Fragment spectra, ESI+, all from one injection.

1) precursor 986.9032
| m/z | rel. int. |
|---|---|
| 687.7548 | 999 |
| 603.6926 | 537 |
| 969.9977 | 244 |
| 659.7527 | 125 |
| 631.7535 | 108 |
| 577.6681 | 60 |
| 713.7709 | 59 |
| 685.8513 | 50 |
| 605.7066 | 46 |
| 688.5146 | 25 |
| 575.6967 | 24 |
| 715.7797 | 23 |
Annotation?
Ion formula C63H120NO6+; adduct and structure open. A better scan would help confirm this. RT 73.1 min.

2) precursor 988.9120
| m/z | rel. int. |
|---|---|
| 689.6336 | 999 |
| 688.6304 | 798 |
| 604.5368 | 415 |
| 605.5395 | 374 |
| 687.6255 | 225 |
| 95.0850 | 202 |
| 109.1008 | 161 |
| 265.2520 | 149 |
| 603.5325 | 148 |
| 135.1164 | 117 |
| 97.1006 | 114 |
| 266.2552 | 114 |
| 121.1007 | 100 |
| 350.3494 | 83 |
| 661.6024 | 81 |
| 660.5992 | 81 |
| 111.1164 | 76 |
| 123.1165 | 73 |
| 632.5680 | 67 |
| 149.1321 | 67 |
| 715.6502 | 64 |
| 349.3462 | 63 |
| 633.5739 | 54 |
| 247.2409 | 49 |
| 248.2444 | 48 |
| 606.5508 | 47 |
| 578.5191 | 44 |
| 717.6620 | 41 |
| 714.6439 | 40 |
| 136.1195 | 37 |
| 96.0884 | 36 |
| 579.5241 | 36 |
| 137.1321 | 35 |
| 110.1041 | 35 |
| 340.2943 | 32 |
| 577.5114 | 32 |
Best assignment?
Tentative composition C63H120NO6+. What was isolated is the M+2 isotope of that ion. RT 73.2 min.

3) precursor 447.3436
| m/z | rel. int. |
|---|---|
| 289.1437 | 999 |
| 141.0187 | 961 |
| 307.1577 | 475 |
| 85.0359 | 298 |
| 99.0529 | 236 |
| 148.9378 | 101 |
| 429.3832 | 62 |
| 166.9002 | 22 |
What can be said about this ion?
Tentative composition C28H47O4+. A better scan would help confirm this. Much of the strong signal is not assigned to this ion. RT 73.2 min.

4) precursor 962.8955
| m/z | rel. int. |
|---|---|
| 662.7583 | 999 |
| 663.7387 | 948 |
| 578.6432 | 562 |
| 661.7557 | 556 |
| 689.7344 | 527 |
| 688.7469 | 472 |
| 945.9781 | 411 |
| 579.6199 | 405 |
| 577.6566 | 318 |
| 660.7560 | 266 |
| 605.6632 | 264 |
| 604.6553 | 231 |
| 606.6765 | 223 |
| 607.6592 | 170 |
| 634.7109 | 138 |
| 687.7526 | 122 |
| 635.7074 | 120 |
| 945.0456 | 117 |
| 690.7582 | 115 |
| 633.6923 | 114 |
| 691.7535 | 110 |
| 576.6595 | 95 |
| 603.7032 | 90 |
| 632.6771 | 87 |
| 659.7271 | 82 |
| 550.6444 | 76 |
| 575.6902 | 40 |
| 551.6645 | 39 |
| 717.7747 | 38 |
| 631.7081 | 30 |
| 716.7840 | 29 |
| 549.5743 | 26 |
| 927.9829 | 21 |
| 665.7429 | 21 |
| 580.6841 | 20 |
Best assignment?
Tentative composition C61H118NO6+. What was isolated is the M+2 isotope of that ion. RT 73.3 min.

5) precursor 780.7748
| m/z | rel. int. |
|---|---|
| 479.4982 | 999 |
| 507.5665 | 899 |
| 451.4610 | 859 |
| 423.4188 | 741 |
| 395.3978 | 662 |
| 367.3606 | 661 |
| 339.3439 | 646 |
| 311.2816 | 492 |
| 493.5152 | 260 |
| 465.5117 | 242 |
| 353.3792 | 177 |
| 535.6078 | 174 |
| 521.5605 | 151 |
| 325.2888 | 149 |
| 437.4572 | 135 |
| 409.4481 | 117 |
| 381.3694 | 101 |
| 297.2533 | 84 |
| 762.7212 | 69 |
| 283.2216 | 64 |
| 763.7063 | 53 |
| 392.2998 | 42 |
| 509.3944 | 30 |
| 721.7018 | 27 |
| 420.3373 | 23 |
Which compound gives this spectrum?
Tentative composition C50H102NO4+. A better scan would help confirm this. RT 73.3 min.

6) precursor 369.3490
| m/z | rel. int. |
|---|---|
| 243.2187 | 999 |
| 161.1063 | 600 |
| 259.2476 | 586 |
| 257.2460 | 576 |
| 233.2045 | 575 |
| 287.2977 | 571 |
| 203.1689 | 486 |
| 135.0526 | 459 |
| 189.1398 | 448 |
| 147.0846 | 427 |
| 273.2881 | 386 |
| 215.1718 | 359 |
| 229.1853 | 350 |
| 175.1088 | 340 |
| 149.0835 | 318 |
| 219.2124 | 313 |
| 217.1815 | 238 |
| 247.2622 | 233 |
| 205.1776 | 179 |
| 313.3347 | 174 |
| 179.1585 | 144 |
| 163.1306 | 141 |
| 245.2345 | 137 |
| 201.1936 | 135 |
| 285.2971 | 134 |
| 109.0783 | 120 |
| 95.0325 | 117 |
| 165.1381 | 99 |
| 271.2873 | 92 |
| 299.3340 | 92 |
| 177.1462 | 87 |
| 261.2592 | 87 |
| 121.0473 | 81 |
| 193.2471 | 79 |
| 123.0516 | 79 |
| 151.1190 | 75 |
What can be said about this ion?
Ion formula C27H45+; adduct and structure open. A better scan would help confirm this. Much of the strong signal is not assigned to this ion. RT 73.4 min.

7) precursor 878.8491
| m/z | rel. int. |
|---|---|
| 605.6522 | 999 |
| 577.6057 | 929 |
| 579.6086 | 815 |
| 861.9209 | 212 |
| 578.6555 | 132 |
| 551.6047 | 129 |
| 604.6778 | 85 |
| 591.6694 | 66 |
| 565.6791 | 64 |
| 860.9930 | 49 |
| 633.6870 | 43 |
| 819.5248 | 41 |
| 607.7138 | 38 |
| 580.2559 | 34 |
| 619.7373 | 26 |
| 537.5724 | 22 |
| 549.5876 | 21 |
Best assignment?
Tentative composition C56H112NO5+. A better scan would help confirm this. RT 73.4 min.

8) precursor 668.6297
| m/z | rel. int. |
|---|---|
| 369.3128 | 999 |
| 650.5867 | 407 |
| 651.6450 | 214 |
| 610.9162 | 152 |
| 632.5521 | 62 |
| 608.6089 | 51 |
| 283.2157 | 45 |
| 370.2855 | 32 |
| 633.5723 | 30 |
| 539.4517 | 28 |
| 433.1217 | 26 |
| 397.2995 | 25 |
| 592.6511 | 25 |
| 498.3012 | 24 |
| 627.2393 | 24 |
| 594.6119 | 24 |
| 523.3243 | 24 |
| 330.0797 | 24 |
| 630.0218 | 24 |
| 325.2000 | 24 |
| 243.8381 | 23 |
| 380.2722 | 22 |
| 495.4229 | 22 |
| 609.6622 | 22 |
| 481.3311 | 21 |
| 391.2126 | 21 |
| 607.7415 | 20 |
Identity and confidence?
Tentative composition C45H82NO2+. RT 73.4 min.
Peaks: 608.6089 = C43H78N+ loss of C2H4O2; 369.3128 = C26H41O+

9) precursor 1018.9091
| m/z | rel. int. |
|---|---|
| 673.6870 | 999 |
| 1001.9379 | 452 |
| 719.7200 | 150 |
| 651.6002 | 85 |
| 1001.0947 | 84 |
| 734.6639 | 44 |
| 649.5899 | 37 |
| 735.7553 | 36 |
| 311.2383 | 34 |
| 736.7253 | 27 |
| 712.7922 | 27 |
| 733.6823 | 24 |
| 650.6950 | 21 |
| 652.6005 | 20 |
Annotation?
Tentative composition C67H120NO5+. A better scan would help confirm this. RT 73.4 min.

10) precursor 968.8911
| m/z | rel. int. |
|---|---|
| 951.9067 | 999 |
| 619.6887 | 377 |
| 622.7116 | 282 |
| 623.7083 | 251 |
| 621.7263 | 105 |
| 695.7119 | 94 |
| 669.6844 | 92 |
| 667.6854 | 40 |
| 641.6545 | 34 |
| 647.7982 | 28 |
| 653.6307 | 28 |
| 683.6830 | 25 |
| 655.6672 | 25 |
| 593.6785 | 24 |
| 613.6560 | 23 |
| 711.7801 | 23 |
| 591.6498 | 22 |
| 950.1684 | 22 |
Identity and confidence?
Tentative composition C63H118NO5+. A better scan would help confirm this. RT 73.4 min.

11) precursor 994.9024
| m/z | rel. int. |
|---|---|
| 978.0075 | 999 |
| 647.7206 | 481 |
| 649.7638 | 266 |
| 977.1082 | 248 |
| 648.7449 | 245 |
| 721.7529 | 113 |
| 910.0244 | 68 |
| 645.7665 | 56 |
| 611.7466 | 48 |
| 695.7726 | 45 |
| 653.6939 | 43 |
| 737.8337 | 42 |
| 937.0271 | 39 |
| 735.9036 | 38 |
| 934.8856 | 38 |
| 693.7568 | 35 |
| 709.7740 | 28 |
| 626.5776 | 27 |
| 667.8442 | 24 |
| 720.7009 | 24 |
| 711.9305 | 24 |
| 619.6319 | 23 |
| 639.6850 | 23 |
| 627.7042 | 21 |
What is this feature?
Tentative composition C65H118NO5+. What was isolated is the M+2 isotope of that ion. RT 73.4 min.

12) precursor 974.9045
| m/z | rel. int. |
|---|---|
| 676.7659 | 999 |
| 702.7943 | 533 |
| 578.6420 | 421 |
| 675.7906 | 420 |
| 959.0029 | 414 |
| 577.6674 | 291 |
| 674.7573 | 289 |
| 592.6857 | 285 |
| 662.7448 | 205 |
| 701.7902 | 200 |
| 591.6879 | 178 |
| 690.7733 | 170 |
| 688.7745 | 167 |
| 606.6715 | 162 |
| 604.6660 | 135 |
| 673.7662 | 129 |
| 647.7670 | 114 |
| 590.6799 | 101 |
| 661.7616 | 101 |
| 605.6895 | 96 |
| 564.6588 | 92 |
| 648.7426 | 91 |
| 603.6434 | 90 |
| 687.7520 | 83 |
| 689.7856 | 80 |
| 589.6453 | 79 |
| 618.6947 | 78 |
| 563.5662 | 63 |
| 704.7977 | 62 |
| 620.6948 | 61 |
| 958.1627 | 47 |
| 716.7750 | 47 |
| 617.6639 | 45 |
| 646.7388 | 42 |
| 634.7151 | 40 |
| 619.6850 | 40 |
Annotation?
Ion formula C62H120NO6+; adduct and structure open. RT 73.5 min.

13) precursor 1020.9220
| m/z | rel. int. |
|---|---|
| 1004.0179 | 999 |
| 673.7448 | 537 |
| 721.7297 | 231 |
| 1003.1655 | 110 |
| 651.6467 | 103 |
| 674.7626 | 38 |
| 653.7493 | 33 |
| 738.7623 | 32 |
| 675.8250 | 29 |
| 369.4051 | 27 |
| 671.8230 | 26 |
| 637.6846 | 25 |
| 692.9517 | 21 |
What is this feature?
Tentative composition C67H122NO5+. A better scan would help confirm this. RT 73.5 min.

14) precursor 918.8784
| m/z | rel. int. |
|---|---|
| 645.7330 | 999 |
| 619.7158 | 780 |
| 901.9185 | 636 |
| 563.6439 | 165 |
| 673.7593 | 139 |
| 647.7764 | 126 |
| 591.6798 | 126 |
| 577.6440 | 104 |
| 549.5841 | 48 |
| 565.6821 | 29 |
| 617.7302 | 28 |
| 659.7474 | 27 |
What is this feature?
Tentative composition C59H116NO5+. A better scan would help confirm this. RT 73.6 min.

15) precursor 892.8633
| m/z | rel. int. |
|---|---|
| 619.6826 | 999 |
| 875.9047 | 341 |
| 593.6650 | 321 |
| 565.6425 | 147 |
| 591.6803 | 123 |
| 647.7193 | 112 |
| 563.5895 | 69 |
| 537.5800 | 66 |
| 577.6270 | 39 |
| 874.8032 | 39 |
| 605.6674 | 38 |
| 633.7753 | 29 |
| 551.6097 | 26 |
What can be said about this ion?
Tentative composition C57H114NO5+. RT 73.6 min.

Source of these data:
Organism or sample type: Homo sapiens
Instrument: LTQ Orbitrap Velos
Preparation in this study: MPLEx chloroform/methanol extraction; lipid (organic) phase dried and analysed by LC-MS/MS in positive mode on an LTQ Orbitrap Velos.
Treatment: mock infection
Method: lipidomics, positive mode
Time: 24 hours
Material: Calu-3 2B4 cells
Study: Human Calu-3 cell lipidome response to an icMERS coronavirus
